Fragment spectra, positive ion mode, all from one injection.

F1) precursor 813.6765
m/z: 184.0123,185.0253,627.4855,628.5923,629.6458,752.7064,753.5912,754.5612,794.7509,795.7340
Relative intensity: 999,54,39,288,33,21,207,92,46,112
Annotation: Ion formula probably C47H94N2O6P+. A better scan would help confirm this. (p = 0.63). Elutes at 59.4 min.
Assigned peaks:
628.5923 C46H76+•

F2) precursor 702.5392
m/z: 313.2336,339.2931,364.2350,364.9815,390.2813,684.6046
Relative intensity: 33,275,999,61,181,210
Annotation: Ion formula probably C39H77NO7P+. Class: Glycerophospholipids. (p = 0.90). Elutes at 59.5 min.

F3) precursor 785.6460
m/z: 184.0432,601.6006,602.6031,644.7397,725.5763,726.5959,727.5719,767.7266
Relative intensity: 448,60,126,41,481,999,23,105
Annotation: Ion formula probably C45H90N2O6P+. Elutes at 59.9 min.

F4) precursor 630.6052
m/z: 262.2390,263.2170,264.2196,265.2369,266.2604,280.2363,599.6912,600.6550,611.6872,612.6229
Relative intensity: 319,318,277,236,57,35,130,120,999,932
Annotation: Ion formula probably C42H78NO2+. What was isolated is the M+2 isotope of that ion. Elutes at 60.0 min.

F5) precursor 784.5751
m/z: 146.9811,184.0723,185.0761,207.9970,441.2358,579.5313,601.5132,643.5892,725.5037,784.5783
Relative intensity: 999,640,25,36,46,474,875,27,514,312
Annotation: Ion formula probably C42H84NNaO8P+. Class: Glycerophospholipids. (p = 0.63). Elutes at 60.0 min.
Assigned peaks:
784.5783 C42H84NNaO8P+ (precursor)
725.5037 C39H75NaO8P+ (loss of C3H9N)
601.5132 C37H70NaO4+ (loss of C5H14NO4P)
441.2358 C21H39NaO6P+
146.9811 C2H5NaO4P+

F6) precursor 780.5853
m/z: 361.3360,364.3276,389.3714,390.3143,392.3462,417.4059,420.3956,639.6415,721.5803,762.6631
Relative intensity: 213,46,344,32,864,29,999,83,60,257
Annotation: Ion formula C45H83NO7P+; adduct and structure open. A better scan would help confirm this. Elutes at 60.1 min.

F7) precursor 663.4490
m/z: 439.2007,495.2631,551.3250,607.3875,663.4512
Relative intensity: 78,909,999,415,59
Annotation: [M+H]+ of C42H63O4P, probably Tris(2,4-di-tert-butylphenyl)phosphate, CC(C)(C)c1ccc(OP(=O)(Oc2ccc(C(C)(C)C)cc2C(C)(C)C)Oc2ccc(C(C)(C)C)cc2C(C)(C)C)c(C(C)(C)C)c1. Class: Organic phosphoric acids and derivatives. (p = 0.80). Elutes at 60.4 min.
Assigned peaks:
663.4512 C42H64O4P+ (precursor)
607.3875 C38H56O4P+ (loss of C4H8)
551.3250 C34H48O4P+ (loss of C8H16)
495.2631 C30H40O4P+ (loss of C12H24)
439.2007 C26H32O4P+
Possible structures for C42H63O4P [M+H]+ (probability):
Tris(2,4-di-tert-butylphenyl)phosphate, CC(C)(C)c1ccc(OP(=O)(Oc2ccc(C(C)(C)C)cc2C(C)(C)C)Oc2ccc(C(C)(C)C)cc2C(C)(C)C)c(C(C)(C)C)c1 (80%)
tris(3,5-ditert-butylphenyl) phosphate, CC(C)(C)c1cc(OP(=O)(Oc2cc(C(C)(C)C)cc(C(C)(C)C)c2)Oc2cc(C(C)(C)C)cc(C(C)(C)C)c2)cc(C(C)(C)C)c1 (4%)
something else (16%)

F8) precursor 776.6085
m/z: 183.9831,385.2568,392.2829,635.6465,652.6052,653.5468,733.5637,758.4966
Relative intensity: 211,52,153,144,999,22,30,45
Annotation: Ion formula probably C43H87NO8P+. A better scan would help confirm this. Elutes at 60.5 min.

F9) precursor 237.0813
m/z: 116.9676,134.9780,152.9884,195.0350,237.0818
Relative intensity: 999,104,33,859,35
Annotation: Likely calcium adduct ion: CaC8H21O3S+. (p = 0.93). Elutes at 60.9 min.

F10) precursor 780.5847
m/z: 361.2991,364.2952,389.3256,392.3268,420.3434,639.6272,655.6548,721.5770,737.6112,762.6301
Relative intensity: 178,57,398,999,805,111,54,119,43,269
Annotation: Ion formula probably C45H83NO7P+. Elutes at 61.1 min.

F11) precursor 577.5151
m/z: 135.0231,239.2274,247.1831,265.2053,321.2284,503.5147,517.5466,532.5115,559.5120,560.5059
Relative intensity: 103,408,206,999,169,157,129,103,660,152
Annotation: Ion formula probably C37H69O4+. Elutes at 61.2 min.

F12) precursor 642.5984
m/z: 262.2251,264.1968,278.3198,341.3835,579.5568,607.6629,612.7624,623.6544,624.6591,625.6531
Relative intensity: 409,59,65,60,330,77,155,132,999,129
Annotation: Ion formula probably C39H80NO5+. Much of the strong signal is not assigned to this ion. Elutes at 61.4 min.

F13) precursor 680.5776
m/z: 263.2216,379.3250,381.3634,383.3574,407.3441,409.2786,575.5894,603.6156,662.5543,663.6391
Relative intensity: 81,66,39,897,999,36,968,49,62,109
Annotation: Ion formula probably C41H78NO6+. Elutes at 61.7 min.

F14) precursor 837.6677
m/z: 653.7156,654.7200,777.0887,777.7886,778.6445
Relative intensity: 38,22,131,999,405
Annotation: Ion formula probably C47H93N2NaO6P+. What was isolated is the M+2 isotope of that ion. Elutes at 61.8 min.

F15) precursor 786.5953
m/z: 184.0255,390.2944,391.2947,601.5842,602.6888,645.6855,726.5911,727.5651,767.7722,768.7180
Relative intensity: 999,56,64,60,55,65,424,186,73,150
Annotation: Ion formula probably C44H85NO8P+. Elutes at 62.2 min.

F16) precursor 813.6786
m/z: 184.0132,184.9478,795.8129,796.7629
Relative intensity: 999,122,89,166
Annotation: Likely the lipid SM 42:2;O2 (C47H93N2O6P, [M+H]+). Another ion of the same compound would help confirm this. (p = 0.88). Elutes at 62.5 min.

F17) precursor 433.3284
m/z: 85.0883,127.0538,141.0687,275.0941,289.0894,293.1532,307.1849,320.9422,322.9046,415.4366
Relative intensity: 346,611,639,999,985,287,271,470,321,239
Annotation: Fragments with one fitting formula: 141.0687 C11H9+, 127.0538 C10H7+. Formula: undetermined. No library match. Elutes at 62.5 min.

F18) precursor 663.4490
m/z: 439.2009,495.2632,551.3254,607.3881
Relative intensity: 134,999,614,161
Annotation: [M+H]+ of C42H63O4P, probably Tris(2,4-di-tert-butylphenyl)phosphate, CC(C)(C)c1ccc(OP(=O)(Oc2ccc(C(C)(C)C)cc2C(C)(C)C)Oc2ccc(C(C)(C)C)cc2C(C)(C)C)c(C(C)(C)C)c1. Class: Organic phosphoric acids and derivatives. (p = 0.80). Elutes at 62.5 min.
Assigned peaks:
607.3881 C38H56O4P+ (loss of C4H8)
551.3254 C34H48O4P+ (loss of C8H16)
495.2632 C30H40O4P+ (loss of C12H24)
439.2009 C26H32O4P+
Possible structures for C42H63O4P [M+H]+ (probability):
Tris(2,4-di-tert-butylphenyl)phosphate, CC(C)(C)c1ccc(OP(=O)(Oc2ccc(C(C)(C)C)cc2C(C)(C)C)Oc2ccc(C(C)(C)C)cc2C(C)(C)C)c(C(C)(C)C)c1 (80%)
tris(3,5-ditert-butylphenyl) phosphate, CC(C)(C)c1cc(OP(=O)(Oc2cc(C(C)(C)C)cc(C(C)(C)C)c2)Oc2cc(C(C)(C)C)cc(C(C)(C)C)c2)cc(C(C)(C)C)c1 (4%)
something else (16%)

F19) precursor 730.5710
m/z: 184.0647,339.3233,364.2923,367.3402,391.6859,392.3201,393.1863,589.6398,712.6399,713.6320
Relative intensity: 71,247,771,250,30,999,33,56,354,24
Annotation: Ion formula C41H81NO7P+; adduct and structure open. A better scan would help confirm this. Elutes at 62.7 min.

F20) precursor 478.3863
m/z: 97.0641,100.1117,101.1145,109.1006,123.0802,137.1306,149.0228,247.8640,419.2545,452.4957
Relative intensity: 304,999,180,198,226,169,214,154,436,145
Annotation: Ion formula probably C29H52NO4+. Elutes at 62.7 min.

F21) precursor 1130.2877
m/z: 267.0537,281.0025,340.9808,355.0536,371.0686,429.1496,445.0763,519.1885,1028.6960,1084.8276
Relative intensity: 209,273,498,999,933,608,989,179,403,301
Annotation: Likely siloxane background ion. A better scan would help confirm this. (p = 0.93). Elutes at 62.9 min.

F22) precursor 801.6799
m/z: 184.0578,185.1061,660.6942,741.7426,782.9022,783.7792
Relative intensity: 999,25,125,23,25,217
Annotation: Ion formula probably C46H94N2O6P+. A better scan would help confirm this. Much of the strong signal is not assigned to this ion. Elutes at 63.1 min.

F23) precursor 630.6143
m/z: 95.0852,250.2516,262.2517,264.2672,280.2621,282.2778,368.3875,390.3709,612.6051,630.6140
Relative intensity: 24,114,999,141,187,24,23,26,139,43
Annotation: A weak lead: Cer 42:2;O2, C42H81NO3, [M+H-H2O]+. (p = 0.65). Elutes at 63.2 min.
Assigned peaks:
630.6140 C42H80NO2+ (precursor)
612.6051 C42H78NO+ (loss of H2O)
280.2621 C18H34NO+
264.2672 C18H34N+
262.2517 C18H32N+
250.2516 C17H32N+

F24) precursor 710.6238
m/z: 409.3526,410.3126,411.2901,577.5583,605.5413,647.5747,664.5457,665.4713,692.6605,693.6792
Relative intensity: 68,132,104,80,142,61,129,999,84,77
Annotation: Ion formula probably C43H84NO6+. A better scan would help confirm this. Much of the strong signal is not assigned to this ion. Elutes at 63.5 min.

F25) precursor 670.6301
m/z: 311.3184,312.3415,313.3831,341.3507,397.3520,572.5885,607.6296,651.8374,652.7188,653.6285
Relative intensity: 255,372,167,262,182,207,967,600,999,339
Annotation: Ion formula probably C41H84NO5+. Elutes at 63.7 min.

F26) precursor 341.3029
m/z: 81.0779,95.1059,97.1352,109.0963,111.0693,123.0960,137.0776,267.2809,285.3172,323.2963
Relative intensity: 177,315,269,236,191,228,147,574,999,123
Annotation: Ion formula C21H41O3+; adduct and structure open. A better scan would help confirm this. Much of the strong signal is not assigned to this ion. Elutes at 63.8 min.

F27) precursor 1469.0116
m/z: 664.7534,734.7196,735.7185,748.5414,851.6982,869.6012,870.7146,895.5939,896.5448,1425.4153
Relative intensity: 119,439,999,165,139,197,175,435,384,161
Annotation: Ion formula probably C81H148NO17P2+. Much of the strong signal is not assigned to this ion. Elutes at 63.9 min.

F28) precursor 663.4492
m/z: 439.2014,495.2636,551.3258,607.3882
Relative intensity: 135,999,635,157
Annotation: [M+H]+ of C42H63O4P, probably Tris(2,4-di-tert-butylphenyl)phosphate, CC(C)(C)c1ccc(OP(=O)(Oc2ccc(C(C)(C)C)cc2C(C)(C)C)Oc2ccc(C(C)(C)C)cc2C(C)(C)C)c(C(C)(C)C)c1. Class: Organic phosphoric acids and derivatives. (p = 0.80). Elutes at 64.0 min.
Assigned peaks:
607.3882 C38H56O4P+ (loss of C4H8)
551.3258 C34H48O4P+ (loss of C8H16)
495.2636 C30H40O4P+ (loss of C12H24)
439.2014 C26H32O4P+
Possible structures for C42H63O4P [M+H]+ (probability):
Tris(2,4-di-tert-butylphenyl)phosphate, CC(C)(C)c1ccc(OP(=O)(Oc2ccc(C(C)(C)C)cc2C(C)(C)C)Oc2ccc(C(C)(C)C)cc2C(C)(C)C)c(C(C)(C)C)c1 (80%)
tris(3,5-ditert-butylphenyl) phosphate, CC(C)(C)c1cc(OP(=O)(Oc2cc(C(C)(C)C)cc(C(C)(C)C)c2)Oc2cc(C(C)(C)C)cc(C(C)(C)C)c2)cc(C(C)(C)C)c1 (4%)
something else (16%)

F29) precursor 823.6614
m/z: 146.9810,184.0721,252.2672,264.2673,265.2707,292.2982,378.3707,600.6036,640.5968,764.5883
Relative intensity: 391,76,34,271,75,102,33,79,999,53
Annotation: Likely formula C46H93N2O6P ([M+Na]+, ion C46H93N2NaO6P+). (p = 0.89). Elutes at 64.1 min.
Assigned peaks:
764.5883 C43H84NNaO6P+ (loss of C3H9N)
640.5968 C41H79NNaO2+ (loss of C5H14NO4P)
292.2982 C20H38N+
264.2673 C18H34N+
146.9810 C2H5NaO4P+

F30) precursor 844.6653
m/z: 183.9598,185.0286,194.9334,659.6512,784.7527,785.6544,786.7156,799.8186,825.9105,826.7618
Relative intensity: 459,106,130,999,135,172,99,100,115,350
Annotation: Ion formula probably C48H93NO8P+. What was isolated is the M+2 isotope of that ion. Elutes at 64.5 min.

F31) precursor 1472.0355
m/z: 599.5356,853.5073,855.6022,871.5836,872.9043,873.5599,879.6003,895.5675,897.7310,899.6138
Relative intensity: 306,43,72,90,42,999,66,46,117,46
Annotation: Ion formula probably C81H150NO17P2+. What was isolated is the M+1 isotope of that ion. Elutes at 64.9 min.

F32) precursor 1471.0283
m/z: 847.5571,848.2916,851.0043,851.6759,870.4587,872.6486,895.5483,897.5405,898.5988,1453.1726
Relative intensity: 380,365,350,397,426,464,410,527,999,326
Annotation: Ion formula probably C81H150NO17P2+. A better scan would help confirm this. Much of the strong signal is not assigned to this ion. Elutes at 65.0 min.

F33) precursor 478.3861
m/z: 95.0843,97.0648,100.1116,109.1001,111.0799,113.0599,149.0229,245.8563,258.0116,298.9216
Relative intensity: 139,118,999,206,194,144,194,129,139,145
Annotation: Ion formula probably C29H52NO4+. (p = 0.72). Elutes at 65.0 min.
Assigned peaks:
149.0229 C8H5O3+
113.0599 C6H9O2+
111.0799 C7H11O+
109.1001 C8H13+
100.1116 C6H14N+
97.0648 C6H9O+
95.0843 C7H11+

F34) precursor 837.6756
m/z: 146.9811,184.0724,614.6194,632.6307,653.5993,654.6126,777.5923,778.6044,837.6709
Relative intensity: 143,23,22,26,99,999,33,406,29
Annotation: Likely the lipid SM 42:1;O2 (C47H95N2O6P, [M+Na]+). (p = 0.87). Elutes at 65.1 min.
Assigned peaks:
837.6709 C47H95N2NaO6P+ (precursor)
778.6044 C44H86NNaO6P+ (loss of C3H9N)
146.9811 C2H5NaO4P+

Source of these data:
Sample origin: Mus musculus
Acquired on: LTQ Orbitrap Velos Pro
Study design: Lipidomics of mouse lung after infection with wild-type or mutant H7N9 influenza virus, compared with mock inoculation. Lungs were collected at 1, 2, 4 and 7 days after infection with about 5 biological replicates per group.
Sample: material: lung; time: 4 days; method: lipidomics LC-MS/MS positive mode, LTQ Orbitrap Velos Pro
Title: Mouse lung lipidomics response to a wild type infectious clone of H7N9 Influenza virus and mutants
Tags: omics, lipidomics, H7N9
